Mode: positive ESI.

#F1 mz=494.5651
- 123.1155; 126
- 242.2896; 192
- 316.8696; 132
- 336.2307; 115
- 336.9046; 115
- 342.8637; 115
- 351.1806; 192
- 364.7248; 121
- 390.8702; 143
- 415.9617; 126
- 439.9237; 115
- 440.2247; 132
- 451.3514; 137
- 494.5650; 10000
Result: Tentative composition C34H72N+. Retention 574 s.

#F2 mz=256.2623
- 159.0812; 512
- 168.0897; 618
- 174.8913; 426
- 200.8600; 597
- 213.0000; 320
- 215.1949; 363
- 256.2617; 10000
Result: Tentative composition C16H34NO+. May be an in-source fragment. Retention 586 s.

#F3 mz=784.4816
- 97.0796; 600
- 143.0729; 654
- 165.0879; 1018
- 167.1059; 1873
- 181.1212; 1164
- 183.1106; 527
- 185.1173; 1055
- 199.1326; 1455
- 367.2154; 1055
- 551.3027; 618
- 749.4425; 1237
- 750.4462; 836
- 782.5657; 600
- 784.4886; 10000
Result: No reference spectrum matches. No confident formula. Losses from the precursor: H2O + NH3 to 749.4425. Low-mass fragments fit 167.1059 C10H15O2+. Retention 595 s.

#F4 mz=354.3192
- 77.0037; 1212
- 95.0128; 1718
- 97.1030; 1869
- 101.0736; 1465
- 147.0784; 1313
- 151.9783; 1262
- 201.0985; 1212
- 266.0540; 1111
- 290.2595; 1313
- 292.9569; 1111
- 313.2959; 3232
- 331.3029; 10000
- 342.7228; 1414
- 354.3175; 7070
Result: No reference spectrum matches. No confident formula. Low-mass fragments fit 95.0128 C5H3O2+. Retention 610 s.

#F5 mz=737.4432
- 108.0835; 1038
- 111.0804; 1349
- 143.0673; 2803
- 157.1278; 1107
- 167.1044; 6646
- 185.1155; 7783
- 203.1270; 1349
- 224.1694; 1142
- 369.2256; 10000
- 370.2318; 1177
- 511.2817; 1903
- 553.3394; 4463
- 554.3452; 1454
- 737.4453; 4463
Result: Tentative composition C40H65O12+. Retention 634 s.

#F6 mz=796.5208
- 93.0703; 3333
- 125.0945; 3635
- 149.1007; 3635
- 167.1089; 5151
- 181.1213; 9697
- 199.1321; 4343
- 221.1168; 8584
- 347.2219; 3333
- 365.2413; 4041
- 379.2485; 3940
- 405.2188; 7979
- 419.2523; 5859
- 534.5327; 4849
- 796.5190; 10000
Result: Tentative composition C43H74NO12+. Retention 649 s.

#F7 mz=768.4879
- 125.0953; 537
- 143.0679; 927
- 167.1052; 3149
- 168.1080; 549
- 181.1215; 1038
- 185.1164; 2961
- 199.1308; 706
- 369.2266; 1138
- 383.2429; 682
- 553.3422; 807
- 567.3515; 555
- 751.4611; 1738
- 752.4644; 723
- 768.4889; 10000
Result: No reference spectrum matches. No confident formula. Low-mass fragments fit 125.0953 C8H13O+. Retention 650 s.

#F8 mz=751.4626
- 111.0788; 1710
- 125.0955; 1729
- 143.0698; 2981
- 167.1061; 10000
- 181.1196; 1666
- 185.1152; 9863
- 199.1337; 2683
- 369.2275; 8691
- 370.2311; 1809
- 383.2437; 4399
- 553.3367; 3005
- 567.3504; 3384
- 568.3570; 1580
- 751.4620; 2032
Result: Assigned ions: 185.1152 C10H17O3+, 167.1061 C10H15O2+. Tentatively Monactin, CCC1CC2CCC(O2)C(C)C(=O)OC(C)CC2CCC(O2)C(C)C(=O)OC(C)CC2CCC(O2)C(C)C(=O)OC(C)CC2CCC(O2)C(C)C(=O)O1 or a related isomer (C41H66O12, [M+H]+). Likely class: Macrolides and analogues. Retention 652 s.
Chance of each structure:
- Monactin, CCC1CC2CCC(O2)C(C)C(=O)OC(C)CC2CCC(O2)C(C)C(=O)OC(C)CC2CCC(O2)C(C)C(=O)OC(C)CC2CCC(O2)C(C)C(=O)O1 as [M+H]+ 0.40
- CCC(O)CC1CCC(C(C)C(=O)OC(C)CC2CCC(C(C)C(=O)OC(C)CC3CCC(C(C)C(=O)OC(C)CC4CCC(C(C)C(=O)O)O4)O3)O2)O1 as [M+H-H2O]+ 0.05
- none of these 0.55

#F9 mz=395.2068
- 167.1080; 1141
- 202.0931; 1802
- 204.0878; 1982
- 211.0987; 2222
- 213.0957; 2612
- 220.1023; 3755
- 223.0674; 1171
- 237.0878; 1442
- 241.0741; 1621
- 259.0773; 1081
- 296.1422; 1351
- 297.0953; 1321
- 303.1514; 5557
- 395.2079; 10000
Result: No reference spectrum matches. No confident formula. Retention 656 s.

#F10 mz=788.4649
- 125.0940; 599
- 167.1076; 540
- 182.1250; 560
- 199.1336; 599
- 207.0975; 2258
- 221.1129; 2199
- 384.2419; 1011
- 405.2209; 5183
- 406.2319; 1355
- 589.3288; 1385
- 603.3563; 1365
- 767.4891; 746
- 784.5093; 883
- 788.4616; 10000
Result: Tentatively Dinactin, CCC1CC2CCC(O2)C(C)C(=O)OC(C)CC2CCC(O2)C(C)C(=O)OC(CC)CC2CCC(O2)C(C)C(=O)OC(C)CC2CCC(O2)C(C)C(=O)O1 or a related isomer (C42H68O12, [M+Na]+). The selected precursor is its M+1 isotope peak. Retention 662 s.

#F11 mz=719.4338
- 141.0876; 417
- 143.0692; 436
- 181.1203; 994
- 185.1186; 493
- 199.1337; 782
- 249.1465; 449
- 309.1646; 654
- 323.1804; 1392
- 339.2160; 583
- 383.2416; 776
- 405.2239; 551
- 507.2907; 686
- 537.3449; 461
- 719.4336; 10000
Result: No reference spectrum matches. No confident formula. Low-mass fragments fit 143.0692 C7H11O3+. Retention 664 s.

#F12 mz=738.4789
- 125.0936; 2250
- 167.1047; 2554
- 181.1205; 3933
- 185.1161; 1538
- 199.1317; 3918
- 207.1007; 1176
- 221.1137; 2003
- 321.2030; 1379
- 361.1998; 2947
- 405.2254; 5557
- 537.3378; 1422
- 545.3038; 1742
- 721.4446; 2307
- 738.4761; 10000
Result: Tentative composition C40H68NO11+. Another ion of the same compound would help confirm this. Retention 665 s.

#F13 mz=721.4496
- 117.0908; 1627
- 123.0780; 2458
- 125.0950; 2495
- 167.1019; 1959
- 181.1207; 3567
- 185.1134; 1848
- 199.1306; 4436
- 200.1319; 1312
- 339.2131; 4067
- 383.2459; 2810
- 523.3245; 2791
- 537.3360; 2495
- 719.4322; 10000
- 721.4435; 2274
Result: Main product ions: 523.3245 C29H47O8+, 339.2131 C19H31O5+, 199.1306 C11H19O3+, 181.1207 C11H17O2+. Tentative composition C40H65O11+. Retention 666 s.

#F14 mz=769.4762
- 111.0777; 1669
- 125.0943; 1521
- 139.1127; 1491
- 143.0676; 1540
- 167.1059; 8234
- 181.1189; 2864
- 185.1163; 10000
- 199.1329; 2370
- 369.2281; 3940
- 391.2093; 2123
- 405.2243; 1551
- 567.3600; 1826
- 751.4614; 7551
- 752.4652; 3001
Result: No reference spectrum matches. No confident formula. Losses from the precursor: H2O to 751.4614. Low-mass fragments fit 167.1059 C10H15O2+. Retention 678 s.

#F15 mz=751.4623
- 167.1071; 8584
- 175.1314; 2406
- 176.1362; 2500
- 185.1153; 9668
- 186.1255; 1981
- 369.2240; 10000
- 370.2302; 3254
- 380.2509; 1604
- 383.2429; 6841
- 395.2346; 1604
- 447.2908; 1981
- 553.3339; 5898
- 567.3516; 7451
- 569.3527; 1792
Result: Assigned ions: 369.2240 C20H33O6+, 185.1153 C10H17O3+. [M+H]+ of C41H66O12, probably Monactin, CCC1CC2CCC(O2)C(C)C(=O)OC(C)CC2CCC(O2)C(C)C(=O)OC(C)CC2CCC(O2)C(C)C(=O)OC(C)CC2CCC(O2)C(C)C(=O)O1. Retention 686 s.

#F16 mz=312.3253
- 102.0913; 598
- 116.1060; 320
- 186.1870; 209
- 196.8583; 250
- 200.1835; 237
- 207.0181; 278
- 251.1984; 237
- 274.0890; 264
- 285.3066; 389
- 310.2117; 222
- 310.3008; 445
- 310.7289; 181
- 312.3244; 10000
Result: Tentative composition C20H42NO+. Retention 694 s.

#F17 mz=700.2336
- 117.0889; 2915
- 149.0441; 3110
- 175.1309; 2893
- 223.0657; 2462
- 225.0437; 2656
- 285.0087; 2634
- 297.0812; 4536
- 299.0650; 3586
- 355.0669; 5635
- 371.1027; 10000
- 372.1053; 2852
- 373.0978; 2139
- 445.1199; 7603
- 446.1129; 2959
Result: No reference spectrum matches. No confident formula. Retention 706 s.

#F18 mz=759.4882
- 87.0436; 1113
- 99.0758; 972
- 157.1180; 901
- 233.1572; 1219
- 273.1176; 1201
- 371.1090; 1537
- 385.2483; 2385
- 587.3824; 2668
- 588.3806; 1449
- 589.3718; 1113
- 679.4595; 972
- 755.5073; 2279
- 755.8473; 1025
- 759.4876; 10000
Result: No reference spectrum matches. No confident formula. Low-mass fragments fit 87.0436 C4H7O2+. Retention 709 s.

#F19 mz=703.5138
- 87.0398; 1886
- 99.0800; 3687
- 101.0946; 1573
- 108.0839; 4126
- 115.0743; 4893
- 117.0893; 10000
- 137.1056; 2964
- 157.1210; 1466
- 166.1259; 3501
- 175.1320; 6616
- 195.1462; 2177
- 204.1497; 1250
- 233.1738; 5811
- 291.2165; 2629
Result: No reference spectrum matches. No confident formula. Low-mass fragments fit 157.1210 C9H17O2+, 115.0743 C6H11O2+, 99.0800 C6H11O+. Retention 726 s.

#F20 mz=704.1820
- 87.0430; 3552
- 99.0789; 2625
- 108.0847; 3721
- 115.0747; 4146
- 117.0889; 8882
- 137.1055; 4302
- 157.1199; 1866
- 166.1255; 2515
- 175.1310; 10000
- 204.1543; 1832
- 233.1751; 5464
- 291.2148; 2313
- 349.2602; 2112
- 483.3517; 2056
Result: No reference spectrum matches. No confident formula. Low-mass fragments fit 115.0747 C6H11O2+, 87.0430 C4H7O2+. Retention 729 s.

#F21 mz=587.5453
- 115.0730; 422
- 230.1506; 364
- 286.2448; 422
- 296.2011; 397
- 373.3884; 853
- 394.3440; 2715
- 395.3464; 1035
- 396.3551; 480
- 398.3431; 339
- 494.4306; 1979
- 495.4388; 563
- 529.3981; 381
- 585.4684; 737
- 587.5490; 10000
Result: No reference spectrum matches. No confident formula. Retention 731 s.

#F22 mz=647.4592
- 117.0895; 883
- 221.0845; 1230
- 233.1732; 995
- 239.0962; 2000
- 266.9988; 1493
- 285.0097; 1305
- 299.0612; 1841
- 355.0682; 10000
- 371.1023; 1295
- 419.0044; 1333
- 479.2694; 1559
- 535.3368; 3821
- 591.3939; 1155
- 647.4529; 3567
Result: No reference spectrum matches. No confident formula. Losses from the precursor: C4H8 to 591.3939. Retention 760 s.

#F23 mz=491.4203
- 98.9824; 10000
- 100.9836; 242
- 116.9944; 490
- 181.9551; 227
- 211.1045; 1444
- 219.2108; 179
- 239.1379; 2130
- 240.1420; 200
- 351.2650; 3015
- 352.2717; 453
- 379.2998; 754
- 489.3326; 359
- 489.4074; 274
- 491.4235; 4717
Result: Likely formula C28H59O4P ([M+H]+, ion C28H60O4P+). Much of the strong signal is not assigned to this ion. Retention 761 s.

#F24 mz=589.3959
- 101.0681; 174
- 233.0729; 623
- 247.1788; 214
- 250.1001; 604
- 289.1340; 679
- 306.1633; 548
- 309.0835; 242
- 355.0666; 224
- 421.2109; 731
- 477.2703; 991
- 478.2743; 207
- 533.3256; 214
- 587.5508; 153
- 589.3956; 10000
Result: Tentatively CCCCCCCCSc1nc(Nc2cc(C(C)(C)C)c(O)c(C(C)(C)C)c2)nc(SCCCCCCCC)n1 (C33H56N4OS2, [M+H]+). Likely class: Thioethers. Retention 765 s.
Chance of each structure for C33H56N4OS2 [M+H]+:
- CCCCCCCCSc1nc(Nc2cc(C(C)(C)C)c(O)c(C(C)(C)C)c2)nc(SCCCCCCCC)n1 0.68
- none of these 0.32

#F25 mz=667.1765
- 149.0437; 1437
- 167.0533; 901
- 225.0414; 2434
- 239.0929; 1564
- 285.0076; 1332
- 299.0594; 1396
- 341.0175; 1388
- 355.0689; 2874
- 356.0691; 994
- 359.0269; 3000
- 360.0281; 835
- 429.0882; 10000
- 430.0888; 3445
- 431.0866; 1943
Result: Likely siloxane background ion. Retention 766 s.

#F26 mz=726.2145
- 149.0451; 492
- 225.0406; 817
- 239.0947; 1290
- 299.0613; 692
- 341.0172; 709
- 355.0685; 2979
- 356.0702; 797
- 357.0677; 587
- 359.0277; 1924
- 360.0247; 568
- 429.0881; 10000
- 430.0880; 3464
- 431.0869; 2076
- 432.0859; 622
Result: Likely siloxane background ion. Retention 767 s.

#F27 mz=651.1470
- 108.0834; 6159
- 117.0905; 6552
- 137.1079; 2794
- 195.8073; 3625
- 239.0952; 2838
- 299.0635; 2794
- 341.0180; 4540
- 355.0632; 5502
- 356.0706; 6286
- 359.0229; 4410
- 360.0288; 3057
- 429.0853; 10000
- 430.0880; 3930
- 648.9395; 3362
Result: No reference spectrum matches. No confident formula. Low-mass fragments fit 117.0905 C6H13O2+. Retention 769 s.

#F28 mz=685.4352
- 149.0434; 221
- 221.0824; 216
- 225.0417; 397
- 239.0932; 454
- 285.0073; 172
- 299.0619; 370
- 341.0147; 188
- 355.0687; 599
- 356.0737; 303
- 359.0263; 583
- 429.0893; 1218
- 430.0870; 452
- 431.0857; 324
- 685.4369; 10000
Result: Likely siloxane background ion. Retention 776 s.

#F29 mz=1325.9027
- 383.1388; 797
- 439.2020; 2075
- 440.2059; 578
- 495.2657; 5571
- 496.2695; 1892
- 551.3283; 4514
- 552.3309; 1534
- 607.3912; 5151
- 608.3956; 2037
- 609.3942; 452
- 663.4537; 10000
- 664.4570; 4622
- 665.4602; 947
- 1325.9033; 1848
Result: The ion is C84H127O8P2+. Another ion of the same compound would help confirm this. Much of the strong signal is not assigned to this ion. Retention 783 s.

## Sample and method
Instrument: maXis
Material: monactin
Method: maXis
Run type: standard
Title: Standards and Controls Relating to Belizean Sediment Metabolome Analysis
Tags: Sediment metabolome
